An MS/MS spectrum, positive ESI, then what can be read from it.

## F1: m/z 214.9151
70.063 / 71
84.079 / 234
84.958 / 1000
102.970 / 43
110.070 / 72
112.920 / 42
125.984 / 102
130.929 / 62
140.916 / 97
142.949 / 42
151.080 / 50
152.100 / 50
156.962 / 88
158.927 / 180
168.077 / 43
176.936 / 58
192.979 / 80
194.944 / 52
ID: Unassigned. Eluted at 0.2 min.

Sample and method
Organism: Mus musculus
Mass spectrometer: maXis
Sample: genotype: TH-Cre; time: day 1 of C21; material: feces; treatment: control virus (no DREADD) with C21
Keywords: mouse, enteric nervous system
